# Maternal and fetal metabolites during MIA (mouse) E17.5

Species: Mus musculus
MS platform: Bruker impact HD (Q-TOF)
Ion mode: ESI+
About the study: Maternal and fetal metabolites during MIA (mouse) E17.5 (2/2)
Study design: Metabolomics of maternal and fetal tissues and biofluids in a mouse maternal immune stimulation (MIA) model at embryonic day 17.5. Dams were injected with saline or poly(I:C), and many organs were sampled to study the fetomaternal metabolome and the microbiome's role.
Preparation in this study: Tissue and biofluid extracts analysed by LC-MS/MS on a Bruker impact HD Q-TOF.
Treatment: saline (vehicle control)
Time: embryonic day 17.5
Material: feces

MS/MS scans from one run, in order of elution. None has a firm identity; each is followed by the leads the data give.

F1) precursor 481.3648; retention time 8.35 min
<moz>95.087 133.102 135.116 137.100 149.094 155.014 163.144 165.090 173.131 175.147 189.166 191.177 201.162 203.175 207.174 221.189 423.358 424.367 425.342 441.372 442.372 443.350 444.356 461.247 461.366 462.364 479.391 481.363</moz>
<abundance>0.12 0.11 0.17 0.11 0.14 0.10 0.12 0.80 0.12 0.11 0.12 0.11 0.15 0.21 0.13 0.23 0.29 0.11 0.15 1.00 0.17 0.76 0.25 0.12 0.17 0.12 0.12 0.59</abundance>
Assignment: Fragments with one fitting formula: 173.131 C13H17+, 135.116 C10H15+. No formula scored well. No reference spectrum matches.

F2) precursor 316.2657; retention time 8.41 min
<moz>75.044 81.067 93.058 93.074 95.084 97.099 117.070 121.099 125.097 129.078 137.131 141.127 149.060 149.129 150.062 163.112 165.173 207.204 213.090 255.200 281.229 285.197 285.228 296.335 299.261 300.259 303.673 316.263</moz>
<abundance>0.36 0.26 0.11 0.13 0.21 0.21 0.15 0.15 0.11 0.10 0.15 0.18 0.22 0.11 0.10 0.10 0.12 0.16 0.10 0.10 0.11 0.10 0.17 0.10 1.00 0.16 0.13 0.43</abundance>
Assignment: Precursor loses H2O + NH3 to 281.229. Fragments with one fitting formula: 141.127 C9H17O+, 75.044 C3H7O2+. No formula scored well. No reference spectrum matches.

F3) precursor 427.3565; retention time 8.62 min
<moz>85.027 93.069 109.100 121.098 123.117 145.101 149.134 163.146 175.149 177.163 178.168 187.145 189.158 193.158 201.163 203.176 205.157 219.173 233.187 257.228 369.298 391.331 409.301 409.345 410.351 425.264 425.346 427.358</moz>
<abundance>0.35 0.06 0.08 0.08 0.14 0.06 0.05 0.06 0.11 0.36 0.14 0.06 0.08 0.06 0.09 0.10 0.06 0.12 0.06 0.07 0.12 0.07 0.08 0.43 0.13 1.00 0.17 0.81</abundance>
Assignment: Precursor loses H2O to 409.345. Best ion formula, uncertain: C29H47O2+.

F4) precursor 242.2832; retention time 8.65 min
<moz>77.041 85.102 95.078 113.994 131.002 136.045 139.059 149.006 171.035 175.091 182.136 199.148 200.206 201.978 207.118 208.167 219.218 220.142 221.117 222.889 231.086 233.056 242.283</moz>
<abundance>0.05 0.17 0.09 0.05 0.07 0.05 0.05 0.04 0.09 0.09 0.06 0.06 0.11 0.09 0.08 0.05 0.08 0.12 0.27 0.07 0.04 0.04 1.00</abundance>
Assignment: Best ion formula, uncertain: C16H36N+. This scan alone may not settle the call.

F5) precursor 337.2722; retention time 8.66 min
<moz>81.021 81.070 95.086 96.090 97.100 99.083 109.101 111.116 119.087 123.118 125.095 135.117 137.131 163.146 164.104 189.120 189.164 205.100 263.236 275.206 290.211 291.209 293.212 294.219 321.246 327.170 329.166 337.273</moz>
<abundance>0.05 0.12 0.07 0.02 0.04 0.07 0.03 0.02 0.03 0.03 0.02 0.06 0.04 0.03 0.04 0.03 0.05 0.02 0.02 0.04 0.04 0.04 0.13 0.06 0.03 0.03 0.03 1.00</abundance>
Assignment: Best ion formula, uncertain: C21H37O3+.

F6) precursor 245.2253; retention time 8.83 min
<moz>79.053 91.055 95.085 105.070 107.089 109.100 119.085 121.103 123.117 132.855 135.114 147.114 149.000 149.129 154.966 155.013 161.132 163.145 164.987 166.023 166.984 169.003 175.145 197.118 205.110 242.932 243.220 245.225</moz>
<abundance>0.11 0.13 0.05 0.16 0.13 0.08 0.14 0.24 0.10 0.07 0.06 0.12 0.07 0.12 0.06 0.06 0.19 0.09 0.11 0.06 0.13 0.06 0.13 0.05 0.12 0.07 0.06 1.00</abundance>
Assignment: The ion is C18H29+.

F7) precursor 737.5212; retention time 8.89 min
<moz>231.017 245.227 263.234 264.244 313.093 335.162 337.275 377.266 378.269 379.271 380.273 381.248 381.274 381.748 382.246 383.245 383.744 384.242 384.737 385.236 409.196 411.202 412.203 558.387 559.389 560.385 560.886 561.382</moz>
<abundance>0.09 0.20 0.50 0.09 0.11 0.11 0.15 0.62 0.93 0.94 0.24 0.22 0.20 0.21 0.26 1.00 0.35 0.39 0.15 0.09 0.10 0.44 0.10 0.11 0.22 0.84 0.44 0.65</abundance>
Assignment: No formula scored well. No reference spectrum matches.

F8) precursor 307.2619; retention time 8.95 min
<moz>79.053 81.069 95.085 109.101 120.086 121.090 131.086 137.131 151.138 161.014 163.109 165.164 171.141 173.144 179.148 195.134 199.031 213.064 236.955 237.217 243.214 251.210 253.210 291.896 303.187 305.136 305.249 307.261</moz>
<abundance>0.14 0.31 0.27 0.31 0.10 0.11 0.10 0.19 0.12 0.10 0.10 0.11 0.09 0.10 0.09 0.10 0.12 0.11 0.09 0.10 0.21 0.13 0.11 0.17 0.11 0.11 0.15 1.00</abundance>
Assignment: The ion is C20H35O2+.

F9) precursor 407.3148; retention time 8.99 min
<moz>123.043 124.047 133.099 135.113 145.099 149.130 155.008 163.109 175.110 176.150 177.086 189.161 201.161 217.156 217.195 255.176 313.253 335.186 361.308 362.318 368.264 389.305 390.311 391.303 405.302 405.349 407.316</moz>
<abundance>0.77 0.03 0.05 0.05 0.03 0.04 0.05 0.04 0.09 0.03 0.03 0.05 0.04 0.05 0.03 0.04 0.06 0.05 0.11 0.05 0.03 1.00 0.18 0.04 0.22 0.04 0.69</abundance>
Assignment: Precursor loses H2O to 389.305, CH2O2 to 361.308. Fragments with one fitting formula: 135.113 C5H15N2O2+. No formula scored well. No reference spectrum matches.

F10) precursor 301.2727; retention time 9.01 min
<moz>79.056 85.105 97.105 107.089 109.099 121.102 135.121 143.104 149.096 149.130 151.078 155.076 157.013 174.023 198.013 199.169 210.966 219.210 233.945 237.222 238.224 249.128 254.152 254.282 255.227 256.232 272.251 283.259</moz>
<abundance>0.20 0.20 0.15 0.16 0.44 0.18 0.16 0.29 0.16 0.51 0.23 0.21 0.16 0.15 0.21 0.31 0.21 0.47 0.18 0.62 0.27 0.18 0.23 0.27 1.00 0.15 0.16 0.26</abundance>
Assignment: Best ion formula, uncertain: C18H37O3+. Much of the strong signal is not assigned to this ion.

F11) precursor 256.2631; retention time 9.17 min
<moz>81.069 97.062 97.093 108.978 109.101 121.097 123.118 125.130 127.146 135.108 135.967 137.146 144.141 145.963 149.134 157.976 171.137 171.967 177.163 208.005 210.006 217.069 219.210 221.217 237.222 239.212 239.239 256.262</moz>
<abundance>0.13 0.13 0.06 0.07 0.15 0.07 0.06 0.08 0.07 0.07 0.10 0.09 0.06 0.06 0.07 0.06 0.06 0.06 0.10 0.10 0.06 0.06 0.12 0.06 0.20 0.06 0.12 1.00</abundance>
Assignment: Best ion formula, uncertain: C16H34NO+.

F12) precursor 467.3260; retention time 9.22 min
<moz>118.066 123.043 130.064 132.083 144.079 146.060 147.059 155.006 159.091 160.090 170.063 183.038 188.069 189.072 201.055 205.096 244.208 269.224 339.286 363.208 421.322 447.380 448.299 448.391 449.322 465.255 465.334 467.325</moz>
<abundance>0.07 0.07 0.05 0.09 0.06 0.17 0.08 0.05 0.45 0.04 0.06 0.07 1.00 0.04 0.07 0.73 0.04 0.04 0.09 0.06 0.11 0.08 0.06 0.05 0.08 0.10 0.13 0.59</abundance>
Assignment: A weak lead: FA 18:2 amide of tryptophan, C29H42N2O3, [M+H]+. This scan alone may not settle the call.

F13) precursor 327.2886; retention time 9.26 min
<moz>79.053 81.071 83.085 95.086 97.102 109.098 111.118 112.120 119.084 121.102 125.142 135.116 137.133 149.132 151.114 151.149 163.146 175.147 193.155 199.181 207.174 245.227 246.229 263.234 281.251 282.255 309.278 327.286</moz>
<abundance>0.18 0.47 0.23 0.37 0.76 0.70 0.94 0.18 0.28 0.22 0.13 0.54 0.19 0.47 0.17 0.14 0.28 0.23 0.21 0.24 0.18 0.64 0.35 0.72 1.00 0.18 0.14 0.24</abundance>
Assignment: Precursor loses H2O to 309.278. The ion is C20H39O3+. This scan alone may not settle the call.

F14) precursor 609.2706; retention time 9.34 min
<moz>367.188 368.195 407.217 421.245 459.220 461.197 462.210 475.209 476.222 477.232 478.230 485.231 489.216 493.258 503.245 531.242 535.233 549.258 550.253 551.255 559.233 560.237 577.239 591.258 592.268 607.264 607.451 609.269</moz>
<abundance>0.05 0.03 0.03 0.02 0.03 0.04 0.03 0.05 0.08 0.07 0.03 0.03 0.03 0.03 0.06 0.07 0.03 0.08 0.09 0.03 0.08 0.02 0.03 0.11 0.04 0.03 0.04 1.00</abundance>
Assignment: Precursor loses H2O to 591.258. Best ion formula, uncertain: C35H37N4O6+. Likely class: Tetrapyrroles and derivatives.

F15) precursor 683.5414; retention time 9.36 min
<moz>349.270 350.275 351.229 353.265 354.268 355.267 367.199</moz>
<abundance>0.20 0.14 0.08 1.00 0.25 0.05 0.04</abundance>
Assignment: Best ion formula, uncertain: C38H76NaO8+.

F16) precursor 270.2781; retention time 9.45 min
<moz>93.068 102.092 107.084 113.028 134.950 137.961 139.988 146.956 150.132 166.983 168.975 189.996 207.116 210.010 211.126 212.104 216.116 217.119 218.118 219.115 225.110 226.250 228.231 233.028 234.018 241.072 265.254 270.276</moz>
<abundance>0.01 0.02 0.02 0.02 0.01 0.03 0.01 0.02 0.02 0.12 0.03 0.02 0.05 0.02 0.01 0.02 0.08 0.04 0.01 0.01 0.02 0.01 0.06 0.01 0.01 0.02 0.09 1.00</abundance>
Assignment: Precursor loses C3H6 to 228.231. No formula scored well. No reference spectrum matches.

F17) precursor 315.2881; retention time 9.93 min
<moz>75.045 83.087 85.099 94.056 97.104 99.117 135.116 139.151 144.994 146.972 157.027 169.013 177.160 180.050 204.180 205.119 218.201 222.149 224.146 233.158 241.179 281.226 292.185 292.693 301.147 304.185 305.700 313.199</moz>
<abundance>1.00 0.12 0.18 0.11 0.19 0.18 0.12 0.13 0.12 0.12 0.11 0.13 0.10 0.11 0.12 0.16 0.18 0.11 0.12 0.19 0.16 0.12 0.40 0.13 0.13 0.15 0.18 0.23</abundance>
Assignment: Best ion formula, uncertain: C19H39O3+. This scan alone may not settle the call. Much of the strong signal is not assigned to this ion.

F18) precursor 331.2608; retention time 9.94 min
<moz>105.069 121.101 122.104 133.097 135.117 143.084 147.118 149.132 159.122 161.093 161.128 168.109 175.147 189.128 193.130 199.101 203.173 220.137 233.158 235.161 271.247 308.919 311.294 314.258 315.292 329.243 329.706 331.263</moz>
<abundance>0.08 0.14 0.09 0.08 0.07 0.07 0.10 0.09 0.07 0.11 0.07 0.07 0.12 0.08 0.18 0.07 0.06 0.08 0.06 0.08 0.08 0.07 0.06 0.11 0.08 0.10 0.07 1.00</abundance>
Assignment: Best ion formula, uncertain: C22H35O2+. This scan alone may not settle the call.

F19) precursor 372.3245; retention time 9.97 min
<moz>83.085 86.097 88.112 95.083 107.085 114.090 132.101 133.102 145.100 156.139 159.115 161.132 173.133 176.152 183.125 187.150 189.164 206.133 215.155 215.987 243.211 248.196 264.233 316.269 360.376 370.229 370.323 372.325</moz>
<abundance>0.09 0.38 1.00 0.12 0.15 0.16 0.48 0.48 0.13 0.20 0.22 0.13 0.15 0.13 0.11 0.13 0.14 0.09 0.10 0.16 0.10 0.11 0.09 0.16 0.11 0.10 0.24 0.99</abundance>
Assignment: Best ion formula, uncertain: C25H42NO+. This scan alone may not settle the call.
